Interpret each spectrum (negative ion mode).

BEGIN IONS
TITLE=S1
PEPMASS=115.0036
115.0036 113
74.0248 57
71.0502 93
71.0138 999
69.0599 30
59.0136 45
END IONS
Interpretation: Tentatively Fumaric acid, O=C(O)C=CC(=O)O (C4H4O4, [M-H]-). Collision energy 27.5.
Candidates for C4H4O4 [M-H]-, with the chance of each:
- 0.66 Fumaric acid, O=C(O)C=CC(=O)O
- 0.34 other
Peak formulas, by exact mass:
- 115.0036 = C4H3O4- (precursor)
- 71.0138 = C3H3O2-
- 59.0136 = C2H3O2-

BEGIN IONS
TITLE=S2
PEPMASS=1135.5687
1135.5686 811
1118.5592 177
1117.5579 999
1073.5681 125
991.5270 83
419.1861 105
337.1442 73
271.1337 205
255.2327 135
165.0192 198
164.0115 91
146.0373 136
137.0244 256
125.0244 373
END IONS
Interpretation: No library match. No confident formula. Losses from the precursor: H2O to 1117.5579. Fragments with one fitting formula: 165.0192 C8H5O4-, 125.0244 C6H5O3-. Collision energy 27.5.

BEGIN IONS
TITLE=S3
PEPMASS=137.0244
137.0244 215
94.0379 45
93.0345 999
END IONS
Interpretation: Tentatively Salicylic acid, O=C(O)c1ccccc1O (C7H6O3, [M-H]-). Collision energy 27.5.
Candidates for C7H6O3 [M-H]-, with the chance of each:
- 0.52 Salicylic acid, O=C(O)c1ccccc1O
- 0.18 4-Hydroxybenzoic acid, O=C(O)c1ccc(O)cc1
- 0.05 O=C(O)C1=CC(=CO)C=C1
- 0.25 other
Peak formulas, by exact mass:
- 137.0244 = C7H5O3- (precursor)
- 93.0345 = C6H5O-

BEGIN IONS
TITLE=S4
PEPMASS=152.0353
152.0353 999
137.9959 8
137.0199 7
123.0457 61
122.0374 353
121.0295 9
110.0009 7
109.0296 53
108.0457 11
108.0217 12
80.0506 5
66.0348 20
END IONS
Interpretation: Ion formula C7H6NO3-; adduct and structure open. Collision energy 27.5.

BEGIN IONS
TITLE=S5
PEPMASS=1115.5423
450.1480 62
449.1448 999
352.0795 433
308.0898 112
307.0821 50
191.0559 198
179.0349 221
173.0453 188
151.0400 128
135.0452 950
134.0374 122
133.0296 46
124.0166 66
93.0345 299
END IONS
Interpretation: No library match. No confident formula. Fragments with one fitting formula: 151.0400 C8H7O3-, 93.0345 C6H5O-. Commonly read as 93.0345 (phenolate), though other structures fit. Collision energy 27.5.

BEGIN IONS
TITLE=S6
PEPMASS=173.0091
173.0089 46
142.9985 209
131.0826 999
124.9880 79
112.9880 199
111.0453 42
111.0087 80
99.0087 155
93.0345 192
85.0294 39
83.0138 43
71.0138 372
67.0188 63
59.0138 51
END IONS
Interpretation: Ion formula probably C6H5O6-. This spectrum alone may not be enough to confirm it. Collision energy 27.5.

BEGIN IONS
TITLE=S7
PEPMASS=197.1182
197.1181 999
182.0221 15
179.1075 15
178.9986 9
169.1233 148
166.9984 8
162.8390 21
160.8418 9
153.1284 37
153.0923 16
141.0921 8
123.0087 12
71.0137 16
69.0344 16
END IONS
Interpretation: Tentatively the lipid FA 11:2;O (C11H18O3, [M-H]-). Collision energy 27.5.
Peak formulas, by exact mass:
- 197.1181 = C11H17O3- (precursor)
- 179.1075 = C11H15O2-
- 169.1233 = C10H17O2-
- 153.1284 = C10H17O-
- 153.0923 = C9H13O2-
- 141.0921 = C8H13O2-
- 71.0137 = C3H3O2-
- 69.0344 = C4H5O-

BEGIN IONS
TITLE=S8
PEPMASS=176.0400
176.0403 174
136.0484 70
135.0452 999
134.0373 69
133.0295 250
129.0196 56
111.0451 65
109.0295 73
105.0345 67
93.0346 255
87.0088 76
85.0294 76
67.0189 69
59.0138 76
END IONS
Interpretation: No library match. No confident formula. Fragments with one fitting formula: 111.0451 C6H7O2-, 87.0088 C3H3O3-, 85.0294 C4H5O2-, 67.0189 C4H3O-, 59.0138 C2H3O2-. Collision energy 27.5.

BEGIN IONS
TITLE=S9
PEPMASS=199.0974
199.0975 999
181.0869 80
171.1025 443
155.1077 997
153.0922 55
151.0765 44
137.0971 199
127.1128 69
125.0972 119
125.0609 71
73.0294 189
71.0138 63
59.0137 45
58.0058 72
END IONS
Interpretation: Ion formula probably C10H15O4-. This spectrum alone may not be enough to confirm it. Collision energy 27.5.
Peak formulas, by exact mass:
- 199.0975 = C10H15O4- (precursor)
- 181.0869 = C10H13O3-
- 171.1025 = C9H15O3-
- 155.1077 = C9H15O2-
- 153.0922 = C9H13O2-
- 151.0765 = C9H11O2-
- 137.0971 = C9H13O-
- 127.1128 = C8H15O-
- 125.0972 = C8H13O-
- 125.0609 = C7H9O2-
- 73.0294 = C3H5O2-
- 71.0138 = C3H3O2-
- 59.0137 = C2H3O2-

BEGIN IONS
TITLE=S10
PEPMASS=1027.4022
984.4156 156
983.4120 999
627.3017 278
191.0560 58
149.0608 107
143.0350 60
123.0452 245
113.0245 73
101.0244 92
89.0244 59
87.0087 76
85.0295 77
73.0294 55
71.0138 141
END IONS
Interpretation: Ion formula probably C48H67O24-. Collision energy 27.5.
Peak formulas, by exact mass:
- 983.4120 = C47H67O22-
- 627.3017 = C31H47O13-
- 191.0560 = C7H11O6-
- 149.0608 = C9H9O2-
- 143.0350 = C6H7O4-
- 123.0452 = C7H7O2-
- 113.0245 = C5H5O3-
- 101.0244 = C4H5O3-
- 89.0244 = C3H5O3-
- 87.0087 = C3H3O3-
- 85.0295 = C4H5O2-
- 73.0294 = C3H5O2-
- 71.0138 = C3H3O2-

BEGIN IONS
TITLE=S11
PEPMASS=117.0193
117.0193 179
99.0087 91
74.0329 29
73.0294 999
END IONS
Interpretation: Likely Succinic acid, O=C(O)CCC(=O)O (C4H6O4, [M-H]-). Collision energy 27.5.
Candidates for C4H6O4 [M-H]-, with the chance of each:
- 0.73 Succinic acid, O=C(O)CCC(=O)O
- 0.27 other
Peak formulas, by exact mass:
- 117.0193 = C4H5O4- (precursor)
- 99.0087 = C4H3O3-
- 73.0294 = C3H5O2-

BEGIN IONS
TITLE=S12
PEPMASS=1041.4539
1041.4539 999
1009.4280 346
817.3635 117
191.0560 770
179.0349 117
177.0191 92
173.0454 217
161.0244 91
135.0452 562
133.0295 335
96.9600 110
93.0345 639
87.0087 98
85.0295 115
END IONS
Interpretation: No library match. No confident formula. Losses from the precursor: CH4O to 1009.4280. Fragments with one fitting formula: 93.0345 C6H5O-, 87.0087 C3H3O3-, 85.0295 C4H5O2-. Commonly read as 93.0345 (phenolate), though other structures fit. Collision energy 27.5.

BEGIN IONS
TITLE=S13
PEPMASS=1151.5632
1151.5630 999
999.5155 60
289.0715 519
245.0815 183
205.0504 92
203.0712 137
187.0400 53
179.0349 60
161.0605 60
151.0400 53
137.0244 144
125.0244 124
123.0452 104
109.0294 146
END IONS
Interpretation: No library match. No confident formula. Fragments with one fitting formula: 151.0400 C8H7O3-, 125.0244 C6H5O3-, 123.0452 C7H7O2-, 109.0294 C6H5O2-. Collision energy 27.5.

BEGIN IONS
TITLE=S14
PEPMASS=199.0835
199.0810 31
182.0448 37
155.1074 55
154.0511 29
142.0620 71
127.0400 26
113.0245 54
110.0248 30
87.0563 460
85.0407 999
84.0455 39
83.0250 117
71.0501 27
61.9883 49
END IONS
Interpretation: Likely formula C7H12N4O3 ([M-H]-, ion C7H11N4O3-). Collision energy 27.5.
Candidates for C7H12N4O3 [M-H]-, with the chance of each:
- 0.36 3,6,8-Trimethylallantoin, CNC(=O)N(C)C1NC(=O)N(C)C1=O
- 0.64 other
Peak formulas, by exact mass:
- 142.0620 = C5H8N3O2-
- 113.0245 = C5H5O3-
- 87.0563 = C3H7N2O-
- 85.0407 = C3H5N2O-
- 83.0250 = C3H3N2O-

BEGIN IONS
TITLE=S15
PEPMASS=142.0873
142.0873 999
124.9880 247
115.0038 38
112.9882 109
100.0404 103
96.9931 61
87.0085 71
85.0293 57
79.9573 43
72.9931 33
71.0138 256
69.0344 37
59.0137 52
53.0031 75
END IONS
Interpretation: Likely formula C7H13NO2 ([M-H]-, ion C7H12NO2-). Collision energy 27.5.
Peak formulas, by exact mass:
- 142.0873 = C7H12NO2- (precursor)
- 100.0404 = C4H6NO2-
- 85.0293 = C4H5O2-
- 71.0138 = C3H3O2-
- 69.0344 = C4H5O-
- 59.0137 = C2H3O2-
- 53.0031 = C3HO-

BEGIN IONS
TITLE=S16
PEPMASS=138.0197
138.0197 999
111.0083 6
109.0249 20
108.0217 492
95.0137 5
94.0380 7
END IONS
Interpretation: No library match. Tentative formulas, best first: C6H4NO3- (score 0.89, explains 72%). If right, neutral C6H5NO3, [M-H]-. Collision energy 27.5.

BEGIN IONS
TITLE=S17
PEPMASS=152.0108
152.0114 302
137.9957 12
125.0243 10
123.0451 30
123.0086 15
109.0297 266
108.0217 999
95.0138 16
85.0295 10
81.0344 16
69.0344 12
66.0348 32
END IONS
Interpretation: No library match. No confident formula. Losses from the precursor: CO2 to 108.0217. Collision energy 27.5.

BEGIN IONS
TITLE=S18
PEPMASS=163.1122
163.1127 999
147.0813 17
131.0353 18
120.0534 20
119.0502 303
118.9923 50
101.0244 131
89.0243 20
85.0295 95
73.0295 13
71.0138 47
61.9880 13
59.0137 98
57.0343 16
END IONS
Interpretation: Ion formula probably C11H15O-. Collision energy 27.5.

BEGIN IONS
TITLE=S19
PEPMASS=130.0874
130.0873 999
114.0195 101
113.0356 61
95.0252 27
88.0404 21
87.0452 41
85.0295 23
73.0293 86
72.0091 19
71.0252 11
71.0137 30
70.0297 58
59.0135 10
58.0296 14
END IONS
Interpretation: Ion formula C6H12NO2-; adduct and structure open. Collision energy 27.5.
Peak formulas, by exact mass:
- 130.0873 = C6H12NO2- (precursor)
- 88.0404 = C3H6NO2-
- 87.0452 = C4H7O2-
- 85.0295 = C4H5O2-
- 73.0293 = C3H5O2-
- 72.0091 = C2H2NO2-
- 71.0137 = C3H3O2-
- 70.0297 = C3H4NO-
- 59.0135 = C2H3O2-
- 58.0296 = C2H4NO-

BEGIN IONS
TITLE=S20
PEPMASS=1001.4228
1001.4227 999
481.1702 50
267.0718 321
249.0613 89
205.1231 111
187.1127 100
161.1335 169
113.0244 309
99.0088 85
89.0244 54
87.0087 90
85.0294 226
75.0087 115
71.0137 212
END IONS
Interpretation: Ion formula probably C47H69O23-. Collision energy 27.5.
Peak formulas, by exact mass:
- 1001.4227 = C47H69O23- (precursor)
- 267.0718 = C9H15O9-
- 249.0613 = C9H13O8-
- 205.1231 = C13H17O2-
- 187.1127 = C13H15O-
- 161.1335 = C12H17-
- 113.0244 = C5H5O3-
- 99.0088 = C4H3O3-
- 89.0244 = C3H5O3-
- 87.0087 = C3H3O3-
- 85.0294 = C4H5O2-
- 75.0087 = C2H3O3-
- 71.0137 = C3H3O2-

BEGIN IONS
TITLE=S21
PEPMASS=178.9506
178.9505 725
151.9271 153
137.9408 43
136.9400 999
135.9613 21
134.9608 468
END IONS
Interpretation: Likely inorganic or metal-containing ion. Collision energy 27.5.

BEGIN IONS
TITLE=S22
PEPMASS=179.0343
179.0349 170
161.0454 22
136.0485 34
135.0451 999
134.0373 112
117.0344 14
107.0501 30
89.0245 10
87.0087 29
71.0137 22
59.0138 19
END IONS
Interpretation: Likely Caffeic acid, O=C(O)C=Cc1ccc(O)c(O)c1 (C9H8O4, [M-H]-). Class: Cinnamic acids and derivatives. Collision energy 27.5.
Candidates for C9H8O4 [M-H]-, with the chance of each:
- 0.87 Caffeic acid, O=C(O)C=Cc1ccc(O)c(O)c1
- 0.13 other
Peak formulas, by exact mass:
- 179.0349 = C9H7O4- (precursor)
- 135.0451 = C8H7O2-
- 134.0373 = C8H6O2-•

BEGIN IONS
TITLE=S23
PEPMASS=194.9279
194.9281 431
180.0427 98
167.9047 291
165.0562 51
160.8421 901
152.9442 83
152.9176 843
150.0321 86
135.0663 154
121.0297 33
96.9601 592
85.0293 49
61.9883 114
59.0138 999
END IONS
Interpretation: The ion at 96.9601 would be the monomer if this is a proton-bound dimer. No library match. No confident formula. Losses from the precursor: C2H2O to 152.9176. Collision energy 27.5.

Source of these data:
Organism listed for the study: Coffea arabica
Instrument: Q Exactive
Dataset: Reference metabolome of Coffea arabica, several tissues, redundant spectra removed
